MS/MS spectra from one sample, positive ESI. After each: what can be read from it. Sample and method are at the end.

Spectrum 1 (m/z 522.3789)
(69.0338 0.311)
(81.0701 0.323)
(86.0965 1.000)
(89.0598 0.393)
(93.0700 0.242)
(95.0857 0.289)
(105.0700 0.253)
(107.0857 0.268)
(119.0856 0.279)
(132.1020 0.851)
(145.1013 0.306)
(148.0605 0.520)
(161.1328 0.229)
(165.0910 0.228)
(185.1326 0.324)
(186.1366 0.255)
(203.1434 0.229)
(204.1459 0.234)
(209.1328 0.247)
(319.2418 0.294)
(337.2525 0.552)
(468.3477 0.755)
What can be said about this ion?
[M+H]+ of C30H51NO6; probably Leucocholic acid, CC(C)CC(NC(=O)CCC(C)C1CCC2C3C(O)CC4CC(O)CCC4(C)C3CC(O)C12C)C(=O)O or a near isomer. Class: Steroids and steroid derivatives. Confidence 0.85. tR 313 s.
Assigned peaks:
  m/z 69.0338 C4H5O+
  m/z 81.0701 C6H9+
  m/z 86.0965 C5H12N+
  m/z 93.0700 C7H9+
  m/z 95.0857 C7H11+
  m/z 105.0700 C8H9+
  m/z 107.0857 C8H11+
  m/z 119.0856 C9H11+
  m/z 132.1020 C6H14NO2+
  m/z 145.1013 C11H13+
  m/z 148.0605 C5H10NO4+
  m/z 161.1328 C12H17+
  m/z 165.0910 C10H13O2+
  m/z 185.1326 C14H17+
  m/z 203.1434 C14H19O+
  m/z 209.1328 C16H17+
  m/z 468.3477 C30H46NO3+ (3 H2O lost)

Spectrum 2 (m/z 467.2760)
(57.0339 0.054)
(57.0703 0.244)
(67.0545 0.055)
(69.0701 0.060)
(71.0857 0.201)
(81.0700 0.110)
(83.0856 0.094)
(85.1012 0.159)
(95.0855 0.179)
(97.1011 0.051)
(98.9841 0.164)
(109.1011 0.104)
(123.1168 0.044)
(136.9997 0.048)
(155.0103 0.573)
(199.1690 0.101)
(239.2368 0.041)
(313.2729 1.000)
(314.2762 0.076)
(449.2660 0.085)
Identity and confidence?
Best ion formula, uncertain: C22H44O8P+. Class: Glycerophospholipids. Confidence 0.68. tR 353 s.
Assigned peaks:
  m/z 57.0339 C3H5O+
  m/z 57.0703 C4H9+
  m/z 67.0545 C5H7+
  m/z 69.0701 C5H9+
  m/z 71.0857 C5H11+
  m/z 81.0700 C6H9+
  m/z 83.0856 C6H11+
  m/z 85.1012 C6H13+
  m/z 95.0855 C7H11+
  m/z 97.1011 C7H13+
  m/z 98.9841 H4O4P+
  m/z 109.1011 C8H13+
  m/z 123.1168 C9H15+
  m/z 136.9997 C3H6O4P+
  m/z 155.0103 C3H8O5P+
  m/z 199.1690 C12H23O2+
  m/z 239.2368 C16H31O+
  m/z 313.2729 C19H37O3+
  m/z 449.2660 C22H42O7P+ (H2O lost)

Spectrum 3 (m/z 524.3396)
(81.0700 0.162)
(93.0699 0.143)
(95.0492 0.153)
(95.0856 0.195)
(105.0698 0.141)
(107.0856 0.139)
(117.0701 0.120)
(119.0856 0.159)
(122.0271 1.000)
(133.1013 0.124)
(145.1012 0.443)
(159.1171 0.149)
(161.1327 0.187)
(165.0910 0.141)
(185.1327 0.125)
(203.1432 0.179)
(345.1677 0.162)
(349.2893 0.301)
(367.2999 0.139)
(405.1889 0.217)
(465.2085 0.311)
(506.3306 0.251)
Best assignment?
C29H50NO5S+; most likely C29H49NO5S as [M+H]+. No structure assigned. Class: Steroids and steroid derivatives. Confidence 0.82. tR 300 s.
Assigned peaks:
  m/z 81.0700 C6H9+
  m/z 93.0699 C7H9+
  m/z 95.0492 C6H7O+
  m/z 95.0856 C7H11+
  m/z 105.0698 C8H9+
  m/z 107.0856 C8H11+
  m/z 117.0701 C9H9+
  m/z 119.0856 C9H11+
  m/z 122.0271 C3H8NO2S+
  m/z 145.1012 C11H13+
  m/z 159.1171 C12H15+
  m/z 161.1327 C12H17+
  m/z 165.0910 C10H13O2+
  m/z 185.1327 C14H17+
  m/z 203.1432 C14H19O+
  m/z 349.2893 C26H37+
  m/z 367.2999 C26H39O+
  m/z 506.3306 C29H48NO4S+ (H2O lost)

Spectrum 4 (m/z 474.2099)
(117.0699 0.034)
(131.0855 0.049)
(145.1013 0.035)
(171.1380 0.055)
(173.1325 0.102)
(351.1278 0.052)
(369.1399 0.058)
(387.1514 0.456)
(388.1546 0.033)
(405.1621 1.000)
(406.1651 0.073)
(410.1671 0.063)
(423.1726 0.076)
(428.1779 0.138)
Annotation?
Low-mass fragments fit 173.1325 C13H17+, 171.1380 C10H19O2+. tR 321 s.

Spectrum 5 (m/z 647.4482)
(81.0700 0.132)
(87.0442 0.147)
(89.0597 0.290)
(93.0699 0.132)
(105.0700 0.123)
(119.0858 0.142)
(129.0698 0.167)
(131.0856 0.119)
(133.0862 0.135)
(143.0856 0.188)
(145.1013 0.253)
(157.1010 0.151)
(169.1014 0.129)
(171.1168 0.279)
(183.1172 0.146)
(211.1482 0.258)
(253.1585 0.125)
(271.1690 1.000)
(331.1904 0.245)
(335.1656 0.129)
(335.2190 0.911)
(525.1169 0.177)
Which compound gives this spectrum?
Low-mass fragments fit 171.1168 C13H15+, 169.1014 C13H13+, 157.1010 C12H13+, 145.1013 C11H13+, 143.0856 C11H11+, 131.0856 C10H11+, 129.0698 C10H9+, 119.0858 C9H11+, 105.0700 C8H9+, 93.0699 C7H9+, 89.0597 C4H9O2+, 87.0442 C4H7O2+, 81.0700 C6H9+. Often a marker: 89.0597 (polyethylene glycol unit); isomers are possible. Tentative formulas, best first: C36H64NaO8+ (96% of fragment height). tR 334 s.

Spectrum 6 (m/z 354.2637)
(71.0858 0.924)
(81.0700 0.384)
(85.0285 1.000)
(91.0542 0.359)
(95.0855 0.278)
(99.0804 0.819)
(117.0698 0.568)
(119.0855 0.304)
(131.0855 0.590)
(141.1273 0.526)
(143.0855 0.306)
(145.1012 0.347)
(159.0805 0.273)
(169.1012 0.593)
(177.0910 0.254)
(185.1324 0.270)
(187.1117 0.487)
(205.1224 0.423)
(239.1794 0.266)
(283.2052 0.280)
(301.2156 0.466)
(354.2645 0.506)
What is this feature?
C20H36NO4+; most likely C20H32O4 as [M+NH4]+. No structure assigned. Confidence 0.89. tR 330 s.
Assigned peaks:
  m/z 71.0858 C5H11+
  m/z 81.0700 C6H9+
  m/z 85.0285 C4H5O2+
  m/z 91.0542 C7H7+
  m/z 95.0855 C7H11+
  m/z 99.0804 C6H11O+
  m/z 117.0698 C9H9+
  m/z 119.0855 C9H11+
  m/z 131.0855 C10H11+
  m/z 141.1273 C9H17O+
  m/z 143.0855 C11H11+
  m/z 145.1012 C11H13+
  m/z 159.0805 C11H11O+
  m/z 169.1012 C13H13+
  m/z 177.0910 C11H13O2+
  m/z 185.1324 C14H17+
  m/z 187.1117 C13H15O+
  m/z 239.1794 C18H23+
  m/z 283.2052 C20H27O+ (H9NO3 lost)
  m/z 301.2156 C20H29O2+ (2 H2O + NH3 lost)
  m/z 354.2645 C20H36NO4+ precursor

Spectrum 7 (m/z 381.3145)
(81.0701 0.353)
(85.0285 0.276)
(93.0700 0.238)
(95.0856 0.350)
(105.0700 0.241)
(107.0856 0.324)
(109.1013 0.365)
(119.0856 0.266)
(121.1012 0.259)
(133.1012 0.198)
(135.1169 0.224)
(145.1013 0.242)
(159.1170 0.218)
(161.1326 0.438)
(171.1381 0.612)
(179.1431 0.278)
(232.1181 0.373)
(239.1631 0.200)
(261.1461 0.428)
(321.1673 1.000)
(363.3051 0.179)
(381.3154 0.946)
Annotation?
C27H41O+; most likely C27H44O3 as [M+H-2H2O]+. No structure assigned. This scan alone may not settle the call. Confidence 0.79. tR 303 s.
Assigned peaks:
  m/z 81.0701 C6H9+
  m/z 93.0700 C7H9+
  m/z 95.0856 C7H11+
  m/z 105.0700 C8H9+
  m/z 107.0856 C8H11+
  m/z 109.1013 C8H13+
  m/z 119.0856 C9H11+
  m/z 121.1012 C9H13+
  m/z 135.1169 C10H15+
  m/z 145.1013 C11H13+
  m/z 159.1170 C12H15+
  m/z 161.1326 C12H17+
  m/z 179.1431 C12H19O+
  m/z 363.3051 C27H39+ (H2O lost)
  m/z 381.3154 C27H41O+ precursor
Possible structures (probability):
  0.17 Secalciferol, C=C1CCC(O)CC1=CC=C1CCCC2(C)C1CCC2C(C)CCC(O)C(C)(C)O as [M+H-2H2O]+
  0.06 C=C(C)C=CC=C(C)C1=CCC2C3CCC4CC(O)CCC4(C)C3CCC12C as [M+H]+
  0.05 24-keto-25dehydrocholesterol, C=C(C)C(=O)CCC(C)C1CCC2C3CC=C4CC(O)CCC4(C)C3CCC12C as [M+H-H2O]+
  0.04 C=C(C)C(CCC(C)C1CCC2C3CC=C4CC(O)CCC4(C)C3CCC12C)OO as [M+H-2H2O]+
  0.68 not listed

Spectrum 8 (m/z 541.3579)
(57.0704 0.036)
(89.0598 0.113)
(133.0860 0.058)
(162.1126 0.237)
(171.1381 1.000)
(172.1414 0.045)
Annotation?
[M+H]+ of C26H52O11; best candidate, uncertain: CCCCCCCC(=O)OCCOCCOCCOCCOCCOCCOCCOCCOCCO. Class: Fatty Acyls. Confidence 0.61. tR 313 s.
Assigned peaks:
  m/z 89.0598 C4H9O2+
  m/z 171.1381 C10H19O2+
Possible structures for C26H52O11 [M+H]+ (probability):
  0.61 CCCCCCCC(=O)OCCOCCOCCOCCOCCOCCOCCOCCOCCO
  0.39 not listed

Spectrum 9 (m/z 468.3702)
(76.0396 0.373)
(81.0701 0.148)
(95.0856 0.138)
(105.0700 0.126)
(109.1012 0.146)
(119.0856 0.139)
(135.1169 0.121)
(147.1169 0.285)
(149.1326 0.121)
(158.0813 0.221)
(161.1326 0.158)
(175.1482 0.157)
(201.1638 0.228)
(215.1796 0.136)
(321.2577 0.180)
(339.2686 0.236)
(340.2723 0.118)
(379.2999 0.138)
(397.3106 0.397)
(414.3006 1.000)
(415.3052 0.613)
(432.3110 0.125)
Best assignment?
Best ion formula, uncertain: C27H50NO5+. Class: Steroids and steroid derivatives. This scan alone may not settle the call. Confidence 0.86. tR 301 s.
Assigned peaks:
  m/z 81.0701 C6H9+
  m/z 95.0856 C7H11+
  m/z 105.0700 C8H9+
  m/z 109.1012 C8H13+
  m/z 119.0856 C9H11+
  m/z 135.1169 C10H15+
  m/z 147.1169 C11H15+
  m/z 149.1326 C11H17+
  m/z 158.0813 C7H12NO3+
  m/z 161.1326 C12H17+
  m/z 175.1482 C13H19+
  m/z 201.1638 C15H21+
  m/z 215.1796 C16H23+
  m/z 321.2577 C24H33+
  m/z 339.2686 C24H35O+
  m/z 379.2999 C27H39O+ (H11NO4 lost)
  m/z 397.3106 C27H41O2+ (H9NO3 lost)

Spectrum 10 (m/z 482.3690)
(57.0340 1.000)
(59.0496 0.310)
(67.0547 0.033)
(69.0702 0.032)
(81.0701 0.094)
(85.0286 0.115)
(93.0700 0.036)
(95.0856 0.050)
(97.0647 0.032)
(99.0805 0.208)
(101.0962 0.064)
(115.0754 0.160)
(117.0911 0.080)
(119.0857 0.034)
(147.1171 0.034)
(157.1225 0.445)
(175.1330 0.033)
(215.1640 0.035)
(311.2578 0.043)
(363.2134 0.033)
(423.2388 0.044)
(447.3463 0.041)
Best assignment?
C24H52NO8+; most likely C24H48O8 as [M+NH4]+. No structure assigned. Confidence 0.87. tR 331 s.
Assigned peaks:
  m/z 57.0340 C3H5O+
  m/z 59.0496 C3H7O+
  m/z 81.0701 C6H9+
  m/z 85.0286 C4H5O2+
  m/z 95.0856 C7H11+
  m/z 99.0805 C6H11O+
  m/z 101.0962 C6H13O+
  m/z 115.0754 C6H11O2+
  m/z 117.0911 C6H13O2+
  m/z 157.1225 C9H17O2+
Possible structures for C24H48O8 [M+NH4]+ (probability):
  0.10 C=CCOCC(C)OCC(C)OCC(C)OCC(C)OCC(C)OCC(C)OCC(C)O (in silico)
  0.08 1,5,9,13,17,21,25,29-octaoxacyclodotriacontane, C1COCCCOCCCOCCCOCCCOCCCOCCCOCCCOC1
  0.82 not listed

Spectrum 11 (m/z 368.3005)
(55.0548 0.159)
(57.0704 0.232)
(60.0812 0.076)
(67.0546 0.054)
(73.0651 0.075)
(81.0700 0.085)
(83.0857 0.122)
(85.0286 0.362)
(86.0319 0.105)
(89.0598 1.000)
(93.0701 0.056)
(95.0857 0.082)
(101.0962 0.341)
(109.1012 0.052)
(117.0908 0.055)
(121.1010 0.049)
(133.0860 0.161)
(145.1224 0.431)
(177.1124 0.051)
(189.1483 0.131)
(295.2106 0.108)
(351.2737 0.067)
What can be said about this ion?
[M+NH4]+ of C18H38O6; best candidate, uncertain: CCCCOCCOCCOCCOCCOCCOCCCC. Class: Organooxygen compounds. Confidence 0.65. tR 327 s.
Assigned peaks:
  m/z 55.0548 C4H7+
  m/z 57.0704 C4H9+
  m/z 67.0546 C5H7+
  m/z 73.0651 C4H9O+
  m/z 81.0700 C6H9+
  m/z 83.0857 C6H11+
  m/z 85.0286 C4H5O2+
  m/z 89.0598 C4H9O2+
  m/z 93.0701 C7H9+
  m/z 95.0857 C7H11+
  m/z 101.0962 C6H13O+
  m/z 109.1012 C8H13+
  m/z 117.0908 C6H13O2+
  m/z 121.1010 C9H13+
  m/z 145.1224 C8H17O2+
  m/z 177.1124 C8H17O4+
  m/z 189.1483 C10H21O3+
  m/z 295.2106 C14H31O6+ (C4H11N lost)
  m/z 351.2737 C18H39O6+ (NH3 lost)
Possible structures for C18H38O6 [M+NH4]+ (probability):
  0.65 CCCCOCCOCCOCCOCCOCCOCCCC
  0.35 not listed

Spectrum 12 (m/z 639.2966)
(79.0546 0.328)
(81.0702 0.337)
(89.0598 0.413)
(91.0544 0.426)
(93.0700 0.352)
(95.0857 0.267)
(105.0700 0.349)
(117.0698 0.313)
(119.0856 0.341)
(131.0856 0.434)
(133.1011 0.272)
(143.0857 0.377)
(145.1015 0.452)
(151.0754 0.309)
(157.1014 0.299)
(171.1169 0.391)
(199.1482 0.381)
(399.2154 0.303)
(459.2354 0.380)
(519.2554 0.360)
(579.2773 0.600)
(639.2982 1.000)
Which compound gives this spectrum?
C30H48NaO13+; most likely C30H48O13 as [M+Na]+. No structure assigned. This ion alone may not settle the call. Confidence 0.74. tR 328 s.
Assigned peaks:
  m/z 79.0546 C6H7+
  m/z 81.0702 C6H9+
  m/z 89.0598 C4H9O2+
  m/z 91.0544 C7H7+
  m/z 93.0700 C7H9+
  m/z 95.0857 C7H11+
  m/z 105.0700 C8H9+
  m/z 117.0698 C9H9+
  m/z 119.0856 C9H11+
  m/z 131.0856 C10H11+
  m/z 143.0857 C11H11+
  m/z 145.1015 C11H13+
  m/z 151.0754 C9H11O2+
  m/z 157.1014 C12H13+
  m/z 171.1169 C13H15+
  m/z 199.1482 C15H19+
  m/z 399.2154 C22H32NaO5+
  m/z 459.2354 C24H36NaO7+
  m/z 519.2554 C26H40NaO9+
  m/z 579.2773 C28H44NaO11+ (C2H4O2 lost)
  m/z 639.2982 C30H48NaO13+ precursor

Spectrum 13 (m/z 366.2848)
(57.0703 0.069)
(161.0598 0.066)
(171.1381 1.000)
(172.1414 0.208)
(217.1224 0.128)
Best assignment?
Likely 2-[2-[2-(2-ethoxyethoxy)ethoxy]ethoxy]ethyl octanoate, CCCCCCCC(=O)OCCOCCOCCOCCOCC (C18H36O6, [M+NH4]+). Class: Fatty Acyls. Confidence 0.73. tR 305 s.
Assigned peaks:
  m/z 57.0703 C4H9+ (*CCCC)
  m/z 171.1381 C10H19O2+ (*CCOC(=O)CCCCCCC)
Possible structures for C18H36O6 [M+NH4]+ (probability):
  0.73 2-[2-[2-(2-ethoxyethoxy)ethoxy]ethoxy]ethyl octanoate, CCCCCCCC(=O)OCCOCCOCCOCCOCC
  0.27 not listed

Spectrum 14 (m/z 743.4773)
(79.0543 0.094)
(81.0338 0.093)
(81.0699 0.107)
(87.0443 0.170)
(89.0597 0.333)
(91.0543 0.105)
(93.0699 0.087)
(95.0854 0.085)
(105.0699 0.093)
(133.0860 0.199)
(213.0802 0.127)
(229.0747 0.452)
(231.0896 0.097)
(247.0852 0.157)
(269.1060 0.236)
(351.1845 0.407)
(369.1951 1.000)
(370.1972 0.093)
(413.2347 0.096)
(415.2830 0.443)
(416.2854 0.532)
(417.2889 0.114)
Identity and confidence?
Low-mass fragments fit 105.0699 C8H9+, 95.0854 C7H11+, 93.0699 C7H9+, 91.0543 C7H7+, 89.0597 C4H9O2+, 87.0443 C4H7O2+, 81.0699 C6H9+, 81.0338 C5H5O+, 79.0543 C6H7+. Often a marker: 89.0597 (polyethylene glycol unit); isomers are possible. tR 339 s.

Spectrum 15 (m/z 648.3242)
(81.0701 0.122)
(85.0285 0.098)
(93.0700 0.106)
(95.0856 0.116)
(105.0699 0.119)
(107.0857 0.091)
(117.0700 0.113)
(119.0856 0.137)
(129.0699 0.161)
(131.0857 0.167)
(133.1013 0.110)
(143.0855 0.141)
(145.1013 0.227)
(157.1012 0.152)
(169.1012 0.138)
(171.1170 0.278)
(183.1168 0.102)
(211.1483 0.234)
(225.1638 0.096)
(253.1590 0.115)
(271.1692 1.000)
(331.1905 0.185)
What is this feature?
Best ion formula, uncertain: C30H50NO14+. Confidence 0.59. tR 336 s.
Assigned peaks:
  m/z 81.0701 C6H9+
  m/z 85.0285 C4H5O2+
  m/z 93.0700 C7H9+
  m/z 95.0856 C7H11+
  m/z 105.0699 C8H9+
  m/z 107.0857 C8H11+
  m/z 117.0700 C9H9+
  m/z 119.0856 C9H11+
  m/z 129.0699 C10H9+
  m/z 131.0857 C10H11+
  m/z 143.0855 C11H11+
  m/z 145.1013 C11H13+
  m/z 157.1012 C12H13+
  m/z 169.1012 C13H13+
  m/z 171.1170 C13H15+
  m/z 183.1168 C14H15+
  m/z 211.1483 C16H19+
  m/z 225.1638 C17H21+
  m/z 253.1590 C18H21O+
  m/z 271.1692 C18H23O2+
  m/z 331.1905 C20H27O4+

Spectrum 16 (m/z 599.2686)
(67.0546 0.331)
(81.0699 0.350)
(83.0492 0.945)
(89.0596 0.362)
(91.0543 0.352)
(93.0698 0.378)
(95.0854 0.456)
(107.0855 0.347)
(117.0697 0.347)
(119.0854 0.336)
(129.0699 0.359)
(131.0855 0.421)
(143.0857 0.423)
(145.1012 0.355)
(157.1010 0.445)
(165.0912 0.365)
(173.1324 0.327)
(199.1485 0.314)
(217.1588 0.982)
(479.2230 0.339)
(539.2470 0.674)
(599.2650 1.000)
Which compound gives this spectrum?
Losses from the precursor: C2H4O2 to 539.2470. Low-mass fragments fit 173.1324 C13H17+, 157.1010 C12H13+, 145.1012 C11H13+, 143.0857 C11H11+, 131.0855 C10H11+, 129.0699 C10H9+, 119.0854 C9H11+, 117.0697 C9H9+, 107.0855 C8H11+, 95.0854 C7H11+, 93.0698 C7H9+, 91.0543 C7H7+, 89.0596 C4H9O2+, 83.0492 C5H7O+, 81.0699 C6H9+, 67.0546 C5H7+. Often a marker: 91.0543 (benzyl or tropylium), 89.0596 (polyethylene glycol unit); isomers are possible. tR 294 s.

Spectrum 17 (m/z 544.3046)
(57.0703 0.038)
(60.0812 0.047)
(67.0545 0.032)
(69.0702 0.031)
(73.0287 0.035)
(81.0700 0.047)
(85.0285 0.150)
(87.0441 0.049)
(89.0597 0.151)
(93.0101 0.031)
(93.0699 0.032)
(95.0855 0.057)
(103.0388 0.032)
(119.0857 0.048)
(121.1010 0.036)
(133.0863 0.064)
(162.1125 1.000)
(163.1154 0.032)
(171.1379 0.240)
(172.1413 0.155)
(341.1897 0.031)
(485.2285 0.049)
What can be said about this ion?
Low-mass fragments fit 171.1379 C10H19O2+, 162.1125 C7H16NO3+, 95.0855 C7H11+, 89.0597 C4H9O2+, 85.0285 C4H5O2+. Often a marker: 89.0597 (polyethylene glycol unit), 85.0285 (the acylcarnitine marker); isomers are possible. Tentative formulas, best first: C34H42NO5+ (83% of fragment height). tR 341 s.

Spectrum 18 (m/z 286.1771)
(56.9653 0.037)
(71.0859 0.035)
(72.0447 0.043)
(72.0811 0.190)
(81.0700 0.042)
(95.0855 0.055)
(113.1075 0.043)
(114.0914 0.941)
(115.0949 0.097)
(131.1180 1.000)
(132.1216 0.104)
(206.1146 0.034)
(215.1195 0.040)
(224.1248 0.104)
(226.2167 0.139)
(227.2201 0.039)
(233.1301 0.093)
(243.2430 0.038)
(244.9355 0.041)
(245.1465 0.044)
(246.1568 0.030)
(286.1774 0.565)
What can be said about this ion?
The ion is C16H25NNaO2+. This ion alone may not settle the call. tR 299 s.

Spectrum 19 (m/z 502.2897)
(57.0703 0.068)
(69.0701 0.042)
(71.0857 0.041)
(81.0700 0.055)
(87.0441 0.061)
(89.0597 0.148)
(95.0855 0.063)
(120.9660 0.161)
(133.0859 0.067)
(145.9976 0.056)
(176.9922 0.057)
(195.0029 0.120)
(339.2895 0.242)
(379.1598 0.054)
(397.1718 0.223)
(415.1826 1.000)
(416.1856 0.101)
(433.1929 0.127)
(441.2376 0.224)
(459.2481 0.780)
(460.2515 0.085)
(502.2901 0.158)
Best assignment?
The ion is C23H46NNaO7P+. tR 378 s.

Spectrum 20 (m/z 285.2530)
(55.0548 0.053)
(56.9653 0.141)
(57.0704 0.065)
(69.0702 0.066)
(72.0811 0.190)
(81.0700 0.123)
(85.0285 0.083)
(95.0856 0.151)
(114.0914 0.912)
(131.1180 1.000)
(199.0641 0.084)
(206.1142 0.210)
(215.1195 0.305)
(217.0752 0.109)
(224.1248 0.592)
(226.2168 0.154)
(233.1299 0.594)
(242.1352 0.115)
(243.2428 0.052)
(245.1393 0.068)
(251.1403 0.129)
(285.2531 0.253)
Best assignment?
C16H33N2O2+; most likely C16H32N2O2 as [M+H]+. No structure assigned. Confidence 0.88. tR 299 s.
Assigned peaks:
  m/z 55.0548 C4H7+
  m/z 57.0704 C4H9+
  m/z 69.0702 C5H9+
  m/z 72.0811 C4H10N+
  m/z 81.0700 C6H9+
  m/z 85.0285 C4H5O2+
  m/z 95.0856 C7H11+
  m/z 114.0914 C6H12NO+
  m/z 131.1180 C6H15N2O+
  m/z 226.2168 C14H28NO+ (C2H5NO lost)
  m/z 243.2428 C14H31N2O+ (C2H2O lost)
  m/z 285.2531 C16H33N2O2+ precursor
Possible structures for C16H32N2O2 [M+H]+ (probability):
  0.20 CCCCCCCCCC(=O)NCCCCNC(C)=O (in silico)
  0.80 not listed

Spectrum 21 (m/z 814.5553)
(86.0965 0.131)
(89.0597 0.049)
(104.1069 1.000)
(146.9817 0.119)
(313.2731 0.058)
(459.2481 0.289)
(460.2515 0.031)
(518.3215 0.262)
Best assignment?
Low-mass fragments fit 104.1069 C5H14NO+, 86.0965 C5H12N+. Often a marker: 104.1069 (choline); isomers are possible. tR 375 s.

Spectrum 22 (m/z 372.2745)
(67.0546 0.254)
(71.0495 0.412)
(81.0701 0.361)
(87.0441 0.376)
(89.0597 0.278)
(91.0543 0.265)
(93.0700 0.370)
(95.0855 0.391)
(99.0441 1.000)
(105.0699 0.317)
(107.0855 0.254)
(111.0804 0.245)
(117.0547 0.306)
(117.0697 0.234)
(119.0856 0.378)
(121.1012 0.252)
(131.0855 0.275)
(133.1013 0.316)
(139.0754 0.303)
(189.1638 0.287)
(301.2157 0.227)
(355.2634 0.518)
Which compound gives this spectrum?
C20H38NO5+; most likely C20H34O5 as [M+NH4]+. No structure assigned. Confidence 0.94. tR 300 s.
Assigned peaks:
  m/z 67.0546 C5H7+
  m/z 71.0495 C4H7O+
  m/z 81.0701 C6H9+
  m/z 87.0441 C4H7O2+
  m/z 91.0543 C7H7+
  m/z 93.0700 C7H9+
  m/z 95.0855 C7H11+
  m/z 99.0441 C5H7O2+
  m/z 105.0699 C8H9+
  m/z 107.0855 C8H11+
  m/z 111.0804 C7H11O+
  m/z 117.0547 C5H9O3+
  m/z 117.0697 C9H9+
  m/z 119.0856 C9H11+
  m/z 121.1012 C9H13+
  m/z 131.0855 C10H11+
  m/z 139.0754 C8H11O2+
  m/z 189.1638 C14H21+
  m/z 301.2157 C20H29O2+ (H9NO3 lost)

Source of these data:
Species: Homo sapiens
MS platform: Q Exactive
Study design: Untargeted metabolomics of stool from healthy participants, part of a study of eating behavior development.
Sample metadata: material: stool; method: C18 RP-UHPLC, Q Exactive, positive mode; clinical group: healthy; extract: ethanol-water (9:1)
Study: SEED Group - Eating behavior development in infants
Tags: Metabolomics
